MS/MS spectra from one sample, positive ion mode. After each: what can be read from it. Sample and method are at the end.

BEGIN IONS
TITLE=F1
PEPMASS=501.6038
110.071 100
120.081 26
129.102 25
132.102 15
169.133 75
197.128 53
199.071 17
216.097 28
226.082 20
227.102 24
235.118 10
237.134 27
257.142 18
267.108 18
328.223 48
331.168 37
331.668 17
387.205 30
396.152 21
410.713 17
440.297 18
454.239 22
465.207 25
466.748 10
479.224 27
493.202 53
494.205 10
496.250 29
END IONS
Fragments with one fitting formula: 132.102 C6H14NO2+, 129.102 C6H13N2O+, 120.081 C8H10N+, 110.071 C5H8N3+. Possible markers: 120.081 (phenylalanine immonium), 110.071 (histidine immonium). No confident formula. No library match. Observed at 6.9 min.

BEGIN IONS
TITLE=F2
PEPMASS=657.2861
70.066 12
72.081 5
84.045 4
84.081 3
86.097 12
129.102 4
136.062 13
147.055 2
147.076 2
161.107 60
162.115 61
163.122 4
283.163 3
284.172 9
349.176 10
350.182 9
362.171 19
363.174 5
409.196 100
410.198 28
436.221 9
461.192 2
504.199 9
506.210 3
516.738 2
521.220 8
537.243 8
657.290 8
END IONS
Fragments with one fitting formula: 136.062 C5H6N5+, 86.097 C5H12N+, 70.066 C4H8N+. No confident formula. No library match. Observed at 6.9 min.

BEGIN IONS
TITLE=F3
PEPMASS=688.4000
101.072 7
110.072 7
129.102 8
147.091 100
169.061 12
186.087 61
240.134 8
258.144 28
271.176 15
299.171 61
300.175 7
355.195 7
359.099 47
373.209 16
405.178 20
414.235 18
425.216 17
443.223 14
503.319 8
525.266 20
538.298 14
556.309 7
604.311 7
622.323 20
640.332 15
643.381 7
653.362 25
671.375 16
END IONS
Fragments with one fitting formula: 169.061 C7H9N2O3+, 129.102 C6H13N2O+, 110.072 C5H8N3+, 101.072 C4H9N2O+. No confident formula. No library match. Observed at 6.9 min.

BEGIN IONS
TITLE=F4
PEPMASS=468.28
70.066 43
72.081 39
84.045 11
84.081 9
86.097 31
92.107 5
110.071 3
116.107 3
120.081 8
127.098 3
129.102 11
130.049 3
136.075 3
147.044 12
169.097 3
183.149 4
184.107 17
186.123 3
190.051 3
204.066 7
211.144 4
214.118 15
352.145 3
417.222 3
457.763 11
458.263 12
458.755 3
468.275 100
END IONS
Fragments with one fitting formula: 129.102 C6H13N2O+, 120.081 C8H10N+, 110.071 C5H8N3+, 86.097 C5H12N+, 84.081 C5H10N+, 84.045 C4H6NO+, 72.081 C4H10N+, 70.066 C4H8N+. Possible markers: 120.081 (phenylalanine immonium), 86.097 (leucine or isoleucine immonium), 84.081 (lysine or pipecolate immonium). No confident formula. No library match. Observed at 7.0 min.

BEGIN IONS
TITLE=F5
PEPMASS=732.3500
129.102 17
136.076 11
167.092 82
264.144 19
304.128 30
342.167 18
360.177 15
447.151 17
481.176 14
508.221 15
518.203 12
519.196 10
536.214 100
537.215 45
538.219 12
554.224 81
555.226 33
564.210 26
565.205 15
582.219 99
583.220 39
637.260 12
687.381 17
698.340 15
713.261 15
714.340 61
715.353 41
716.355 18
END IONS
No confident formula. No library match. Observed at 7.0 min.

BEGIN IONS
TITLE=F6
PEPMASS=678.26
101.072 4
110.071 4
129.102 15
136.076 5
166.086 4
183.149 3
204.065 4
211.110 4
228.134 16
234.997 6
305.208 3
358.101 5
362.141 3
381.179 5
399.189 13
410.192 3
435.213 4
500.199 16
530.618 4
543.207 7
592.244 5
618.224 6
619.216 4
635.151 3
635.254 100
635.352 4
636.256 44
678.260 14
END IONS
Fragments with one fitting formula: 136.076 C8H10NO+, 129.102 C6H13N2O+. No confident formula. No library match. Observed at 7.0 min.

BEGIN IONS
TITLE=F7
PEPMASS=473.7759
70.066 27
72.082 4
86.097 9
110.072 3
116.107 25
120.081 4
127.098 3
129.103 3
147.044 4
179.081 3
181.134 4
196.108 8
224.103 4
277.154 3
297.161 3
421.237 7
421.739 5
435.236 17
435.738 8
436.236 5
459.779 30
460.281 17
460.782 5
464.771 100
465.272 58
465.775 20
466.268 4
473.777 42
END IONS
Fragments with one fitting formula: 116.107 C6H14NO+, 86.097 C5H12N+, 70.066 C4H8N+. Possible markers: 70.066 (proline immonium). No confident formula. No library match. Observed at 7.0 min.

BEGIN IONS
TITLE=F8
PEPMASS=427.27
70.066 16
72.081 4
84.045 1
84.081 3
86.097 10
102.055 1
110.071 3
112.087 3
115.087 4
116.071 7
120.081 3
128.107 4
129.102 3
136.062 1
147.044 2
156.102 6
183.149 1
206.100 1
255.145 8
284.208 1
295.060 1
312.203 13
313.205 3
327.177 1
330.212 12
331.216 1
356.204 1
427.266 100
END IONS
Fragments with one fitting formula: 129.102 C6H13N2O+, 120.081 C8H10N+, 116.071 C5H10NO2+, 115.087 C5H11N2O+, 112.087 C5H10N3+, 110.071 C5H8N3+, 102.055 C4H8NO2+, 86.097 C5H12N+, 84.081 C5H10N+, 84.045 C4H6NO+, 72.081 C4H10N+, 70.066 C4H8N+. Possible markers: 120.081 (phenylalanine immonium), 110.071 (histidine immonium), 86.097 (leucine or isoleucine immonium). No confident formula. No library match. Observed at 6.9 min.

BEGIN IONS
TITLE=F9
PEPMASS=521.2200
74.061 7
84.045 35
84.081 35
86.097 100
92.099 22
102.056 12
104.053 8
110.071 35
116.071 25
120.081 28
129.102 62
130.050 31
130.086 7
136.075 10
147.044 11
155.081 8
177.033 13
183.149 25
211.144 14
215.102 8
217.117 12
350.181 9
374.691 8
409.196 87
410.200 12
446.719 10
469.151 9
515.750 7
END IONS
Fragments with one fitting formula: 130.086 C6H12NO2+, 130.050 C5H8NO3+, 129.102 C6H13N2O+, 120.081 C8H10N+, 116.071 C5H10NO2+, 110.071 C5H8N3+, 102.056 C4H8NO2+, 86.097 C5H12N+, 84.081 C5H10N+, 84.045 C4H6NO+, 74.061 C3H8NO+. Possible markers: 120.081 (phenylalanine immonium), 110.071 (histidine immonium), 86.097 (leucine or isoleucine immonium). No confident formula. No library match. Observed at 6.9 min.

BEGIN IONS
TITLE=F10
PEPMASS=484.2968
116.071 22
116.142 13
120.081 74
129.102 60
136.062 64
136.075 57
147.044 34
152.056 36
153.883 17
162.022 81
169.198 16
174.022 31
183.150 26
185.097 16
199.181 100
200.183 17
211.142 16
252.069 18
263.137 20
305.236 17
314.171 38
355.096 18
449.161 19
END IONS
Fragments with one fitting formula: 136.062 C5H6N5+, 129.102 C6H13N2O+, 120.081 C8H10N+, 116.071 C5H10NO2+. Possible markers: 136.062 (protonated adenine), 120.081 (phenylalanine immonium). No confident formula. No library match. Observed at 6.9 min.

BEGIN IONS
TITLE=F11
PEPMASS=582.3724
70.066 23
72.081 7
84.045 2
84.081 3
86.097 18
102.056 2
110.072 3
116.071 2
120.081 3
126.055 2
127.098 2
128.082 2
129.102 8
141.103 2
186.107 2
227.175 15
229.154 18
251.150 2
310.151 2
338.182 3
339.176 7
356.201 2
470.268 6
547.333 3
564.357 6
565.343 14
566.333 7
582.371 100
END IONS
Fragments with one fitting formula: 128.082 C5H10N3O+, 127.098 C5H11N4+, 126.055 C6H8NO2+, 120.081 C8H10N+, 116.071 C5H10NO2+, 110.072 C5H8N3+, 102.056 C4H8NO2+, 86.097 C5H12N+, 84.081 C5H10N+, 84.045 C4H6NO+, 72.081 C4H10N+, 70.066 C4H8N+. Possible markers: 86.097 (leucine or isoleucine immonium), 70.066 (proline immonium). No confident formula. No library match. Observed at 6.9 min.

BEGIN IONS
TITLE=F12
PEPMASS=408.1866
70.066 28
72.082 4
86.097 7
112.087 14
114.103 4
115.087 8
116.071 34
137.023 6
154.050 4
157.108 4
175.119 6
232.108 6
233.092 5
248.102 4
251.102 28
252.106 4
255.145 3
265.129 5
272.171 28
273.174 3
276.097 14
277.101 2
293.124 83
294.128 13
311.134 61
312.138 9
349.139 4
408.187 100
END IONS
Fragments with one fitting formula: 116.071 C5H10NO2+, 115.087 C5H11N2O+, 112.087 C5H10N3+, 86.097 C5H12N+, 72.082 C4H10N+, 70.066 C4H8N+. Possible markers: 70.066 (proline immonium). No confident formula. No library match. Observed at 7.0 min.

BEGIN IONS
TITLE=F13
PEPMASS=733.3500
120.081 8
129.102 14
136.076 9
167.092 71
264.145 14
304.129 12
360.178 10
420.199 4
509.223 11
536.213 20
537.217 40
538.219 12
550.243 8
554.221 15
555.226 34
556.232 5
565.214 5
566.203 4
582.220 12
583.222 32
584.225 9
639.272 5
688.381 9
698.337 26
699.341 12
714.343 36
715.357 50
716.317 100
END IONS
Fragments with one fitting formula: 136.076 C8H10NO+, 129.102 C6H13N2O+, 120.081 C8H10N+. No confident formula. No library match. Observed at 7.0 min.

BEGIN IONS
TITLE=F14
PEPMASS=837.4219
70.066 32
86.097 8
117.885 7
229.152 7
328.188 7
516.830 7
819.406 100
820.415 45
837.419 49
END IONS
Fragments with one fitting formula: 86.097 C5H12N+, 70.066 C4H8N+. Possible markers: 70.066 (proline immonium). No confident formula. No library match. Observed at 7.0 min.

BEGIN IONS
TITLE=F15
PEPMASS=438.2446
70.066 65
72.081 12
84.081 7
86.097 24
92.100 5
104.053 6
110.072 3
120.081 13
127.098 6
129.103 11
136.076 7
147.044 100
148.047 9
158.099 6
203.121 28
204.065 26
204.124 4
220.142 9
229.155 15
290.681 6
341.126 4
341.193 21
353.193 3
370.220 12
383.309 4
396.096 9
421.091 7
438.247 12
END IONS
Fragments with one fitting formula: 136.076 C8H10NO+, 129.103 C6H13N2O+, 127.098 C5H11N4+, 120.081 C8H10N+, 86.097 C5H12N+, 84.081 C5H10N+, 72.081 C4H10N+, 70.066 C4H8N+. Possible markers: 86.097 (leucine or isoleucine immonium), 70.066 (proline immonium). No confident formula. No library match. Observed at 7.0 min.

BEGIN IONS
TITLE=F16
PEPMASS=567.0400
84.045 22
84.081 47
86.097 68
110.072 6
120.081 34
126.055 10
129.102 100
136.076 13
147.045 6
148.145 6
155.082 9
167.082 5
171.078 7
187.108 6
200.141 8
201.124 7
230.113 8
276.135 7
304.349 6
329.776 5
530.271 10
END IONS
Fragments with one fitting formula: 167.082 C8H11N2O2+, 155.082 C7H11N2O2+, 148.145 C6H18N3O+, 136.076 C8H10NO+, 129.102 C6H13N2O+, 126.055 C6H8NO2+, 120.081 C8H10N+, 110.072 C5H8N3+, 86.097 C5H12N+, 84.081 C5H10N+, 84.045 C4H6NO+. Possible markers: 120.081 (phenylalanine immonium), 86.097 (leucine or isoleucine immonium), 84.081 (lysine or pipecolate immonium). No confident formula. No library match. Observed at 6.9 min.

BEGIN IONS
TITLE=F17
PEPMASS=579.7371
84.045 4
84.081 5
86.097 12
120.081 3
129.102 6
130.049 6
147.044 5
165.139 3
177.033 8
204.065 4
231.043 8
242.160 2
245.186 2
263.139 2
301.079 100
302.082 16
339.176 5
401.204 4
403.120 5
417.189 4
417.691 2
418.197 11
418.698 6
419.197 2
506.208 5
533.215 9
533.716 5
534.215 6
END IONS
Fragments with one fitting formula: 129.102 C6H13N2O+, 86.097 C5H12N+. No confident formula. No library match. Observed at 7.0 min.

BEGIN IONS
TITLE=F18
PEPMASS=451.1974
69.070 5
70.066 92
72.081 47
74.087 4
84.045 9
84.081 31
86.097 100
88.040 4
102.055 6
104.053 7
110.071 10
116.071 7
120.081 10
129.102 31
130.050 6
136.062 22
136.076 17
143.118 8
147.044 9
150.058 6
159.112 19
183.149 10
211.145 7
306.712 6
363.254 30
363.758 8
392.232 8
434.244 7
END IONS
Fragments with one fitting formula: 136.076 C8H10NO+, 136.062 C5H6N5+, 130.050 C5H8NO3+, 120.081 C8H10N+, 116.071 C5H10NO2+, 110.071 C5H8N3+, 86.097 C5H12N+, 84.081 C5H10N+, 84.045 C4H6NO+, 72.081 C4H10N+, 70.066 C4H8N+, 69.070 C5H9+. Possible markers: 136.076 (tyrosine immonium), 136.062 (protonated adenine), 86.097 (leucine or isoleucine immonium). No confident formula. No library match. Observed at 6.9 min.

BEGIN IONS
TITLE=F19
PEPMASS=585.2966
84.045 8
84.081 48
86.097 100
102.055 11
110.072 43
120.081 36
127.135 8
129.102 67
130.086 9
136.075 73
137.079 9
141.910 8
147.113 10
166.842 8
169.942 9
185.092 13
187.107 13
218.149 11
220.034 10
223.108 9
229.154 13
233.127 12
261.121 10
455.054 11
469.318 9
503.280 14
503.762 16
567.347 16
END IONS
Fragments with one fitting formula: 129.102 C6H13N2O+, 120.081 C8H10N+, 110.072 C5H8N3+, 102.055 C4H8NO2+, 86.097 C5H12N+, 84.081 C5H10N+, 84.045 C4H6NO+. Possible markers: 120.081 (phenylalanine immonium), 110.072 (histidine immonium), 86.097 (leucine or isoleucine immonium). No confident formula. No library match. Observed at 6.9 min.

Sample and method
Source: Theonella swinhoei
Mass spectrometer: Q Exactive
Preparation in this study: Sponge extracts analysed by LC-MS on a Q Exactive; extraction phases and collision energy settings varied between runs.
Run details: material: sponge tissue
Data set: Theonella swinhoei (white chemotype)
